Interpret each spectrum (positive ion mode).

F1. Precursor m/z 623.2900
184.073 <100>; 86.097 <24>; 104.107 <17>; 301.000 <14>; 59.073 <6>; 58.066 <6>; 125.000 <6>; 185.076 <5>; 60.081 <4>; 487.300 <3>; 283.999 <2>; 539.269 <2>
Fragments with one fitting formula: 104.107 C5H14NO+, 86.097 C5H12N+, 58.066 C3H8N+. Often a marker: 104.107 (choline); isomers are possible. RT 6.8 min.

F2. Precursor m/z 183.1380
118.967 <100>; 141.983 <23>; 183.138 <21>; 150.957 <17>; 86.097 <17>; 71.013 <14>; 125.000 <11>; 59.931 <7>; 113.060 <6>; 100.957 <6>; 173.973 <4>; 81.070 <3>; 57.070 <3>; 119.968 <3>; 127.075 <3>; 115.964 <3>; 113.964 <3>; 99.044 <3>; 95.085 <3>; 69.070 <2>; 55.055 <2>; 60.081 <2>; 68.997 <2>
Fragments with one fitting formula: 113.060 C6H9O2+, 71.013 C3H3O2+. RT 6.9 min.

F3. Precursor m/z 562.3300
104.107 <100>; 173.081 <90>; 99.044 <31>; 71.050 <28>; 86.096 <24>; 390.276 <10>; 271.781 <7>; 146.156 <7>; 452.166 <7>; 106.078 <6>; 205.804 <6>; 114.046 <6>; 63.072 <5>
Tentatively the lipid LPC 18:0 (C26H54NO7P, [M+K]+). A better scan would help confirm this. RT 6.9 min.

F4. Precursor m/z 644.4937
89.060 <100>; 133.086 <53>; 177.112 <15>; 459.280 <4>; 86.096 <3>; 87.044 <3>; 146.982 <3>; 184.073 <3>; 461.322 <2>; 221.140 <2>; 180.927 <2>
Likely formula C32H66O11 ([M+NH4]+, ion C32H70NO11+). Class: Organooxygen compounds. RT 6.9 min.
Chance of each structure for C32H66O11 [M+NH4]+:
0.37 CCCCCCCCCCCCOCCOCCOCCOCCOCCOCCOCCOCCOCCOCCO
0.06 CC(C)CC(C)CC(CC(C)C)OCCOCCOCCOCCOCCOCCOCCOCCOCCOCCO
0.04 CCCCCCCCCCC(C)OCCOCCOCCOCCOCCOCCOCCOCCOCCOCCO (in silico)
0.53 something else

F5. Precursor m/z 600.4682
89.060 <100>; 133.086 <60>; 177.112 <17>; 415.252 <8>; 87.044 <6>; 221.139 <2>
Assigned ions: 415.252 C18H39O10+, 177.112 C8H17O4+, 133.086 C6H13O3+, 89.060 C4H9O2+, 87.044 C4H7O2+. [M+NH4]+ of C30H62O10; probably Polidocanol, CCCCCCCCCCCCOCCOCCOCCOCCOCCOCCOCCOCCOCCO or a near isomer. Class: Organooxygen compounds. RT 6.9 min.
Chance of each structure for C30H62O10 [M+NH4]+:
0.86 Polidocanol, CCCCCCCCCCCCOCCOCCOCCOCCOCCOCCOCCOCCOCCO
0.14 something else

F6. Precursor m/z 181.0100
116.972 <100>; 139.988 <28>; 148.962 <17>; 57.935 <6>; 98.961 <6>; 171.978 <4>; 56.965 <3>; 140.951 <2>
Likely inorganic or metal-containing ion. RT 6.9 min.

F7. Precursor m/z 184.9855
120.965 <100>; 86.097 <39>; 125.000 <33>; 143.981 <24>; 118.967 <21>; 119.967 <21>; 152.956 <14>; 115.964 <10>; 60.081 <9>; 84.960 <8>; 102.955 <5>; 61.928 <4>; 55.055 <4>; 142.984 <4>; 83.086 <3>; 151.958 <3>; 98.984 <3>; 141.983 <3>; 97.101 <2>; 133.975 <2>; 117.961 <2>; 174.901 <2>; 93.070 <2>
Likely inorganic or metal-containing ion. RT 6.9 min.

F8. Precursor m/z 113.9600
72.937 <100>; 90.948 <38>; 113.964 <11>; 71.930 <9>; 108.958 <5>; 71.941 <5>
Likely inorganic or metal-containing ion. RT 7.0 min.

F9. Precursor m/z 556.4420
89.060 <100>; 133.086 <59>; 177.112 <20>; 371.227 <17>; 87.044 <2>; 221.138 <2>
[M+NH4]+ of C28H58O9; probably Octaethylene glycol monododecyl ether, CCCCCCCCCCCCOCCOCCOCCOCCOCCOCCOCCOCCO or a near isomer. Class: Organooxygen compounds. RT 7.0 min.
Chance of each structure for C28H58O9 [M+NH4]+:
0.74 Octaethylene glycol monododecyl ether, CCCCCCCCCCCCOCCOCCOCCOCCOCCOCCOCCOCCO
0.26 something else

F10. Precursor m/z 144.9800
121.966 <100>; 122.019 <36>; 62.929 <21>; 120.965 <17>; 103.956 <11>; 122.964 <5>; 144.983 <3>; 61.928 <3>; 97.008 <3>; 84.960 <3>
Likely inorganic or metal-containing ion. RT 7.0 min.

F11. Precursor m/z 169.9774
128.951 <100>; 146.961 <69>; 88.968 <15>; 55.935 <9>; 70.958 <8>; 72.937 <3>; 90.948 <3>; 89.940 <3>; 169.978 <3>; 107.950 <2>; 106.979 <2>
Likely inorganic or metal-containing ion. RT 7.0 min.

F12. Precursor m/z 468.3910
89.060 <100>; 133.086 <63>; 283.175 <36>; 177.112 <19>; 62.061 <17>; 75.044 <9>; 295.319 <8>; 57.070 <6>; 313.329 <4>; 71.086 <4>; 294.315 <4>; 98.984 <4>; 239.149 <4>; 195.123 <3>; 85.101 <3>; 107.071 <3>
Likely formula C24H50O7 ([M+NH4]+, ion C24H54NO7+). Class: Organooxygen compounds. RT 7.0 min.
Chance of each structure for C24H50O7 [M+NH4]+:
0.15 Hexaethylene glycol monododecyl ether, CCCCCCCCCCCCOCCOCCOCCOCCOCCOCCO
0.05 CCCCCCCCCCC(C)OCCOCCOCCOCCOCCOCCO (in silico)
0.04 CCCCCCCC(CCCC)OCCOCCOCCOCCOCCOCCO
0.76 something else

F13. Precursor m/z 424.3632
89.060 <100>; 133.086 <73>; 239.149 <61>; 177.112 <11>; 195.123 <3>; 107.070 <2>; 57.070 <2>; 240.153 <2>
[M+NH4]+ of C22H46O6; probably Laureth-5, CCCCCCCCCCCCOCCOCCOCCOCCOCCO or a near isomer. Class: Organooxygen compounds. RT 7.0 min.
Chance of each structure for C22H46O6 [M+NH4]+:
0.49 Laureth-5, CCCCCCCCCCCCOCCOCCOCCOCCOCCO
0.17 CCCCCCCCCCC(C)OCCOCCOCCOCCOCCO
0.09 CCCCCCCCCC(CC)OCCOCCOCCOCCOCCO
0.04 CCCCCCCC(CCCC)OCCOCCOCCOCCOCCO
0.21 something else

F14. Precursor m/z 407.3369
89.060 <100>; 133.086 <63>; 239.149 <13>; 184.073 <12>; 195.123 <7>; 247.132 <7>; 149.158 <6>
Main product ions: 239.149 C10H23O6+, 195.123 C8H19O5+. [M+H]+ of C22H46O6; probably Laureth-5, CCCCCCCCCCCCOCCOCCOCCOCCOCCO or a near isomer. Class: Organooxygen compounds. RT 7.0 min.
Chance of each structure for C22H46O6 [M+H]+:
0.73 Laureth-5, CCCCCCCCCCCCOCCOCCOCCOCCOCCO
0.27 something else

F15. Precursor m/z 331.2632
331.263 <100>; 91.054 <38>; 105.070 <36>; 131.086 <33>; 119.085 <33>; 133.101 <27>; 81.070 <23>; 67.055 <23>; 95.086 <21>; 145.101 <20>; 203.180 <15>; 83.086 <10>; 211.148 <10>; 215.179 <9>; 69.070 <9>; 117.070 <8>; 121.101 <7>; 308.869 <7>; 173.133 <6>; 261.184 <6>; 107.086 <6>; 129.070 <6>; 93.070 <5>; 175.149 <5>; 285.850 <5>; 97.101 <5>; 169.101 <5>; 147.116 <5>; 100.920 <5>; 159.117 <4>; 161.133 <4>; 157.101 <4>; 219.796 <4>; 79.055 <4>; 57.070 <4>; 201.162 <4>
Likely formula C22H34O2 ([M+H]+, ion C22H35O2+). RT 7.0 min.

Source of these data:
Organism or sample type: Mus musculus
Mass spectrometer: Q Exactive
Sex: female
Material: ovary
Extract: methanol-water (1:1)
Method: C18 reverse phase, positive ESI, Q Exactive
Dataset: ABX 3D Mouse Plates 17-21
Repository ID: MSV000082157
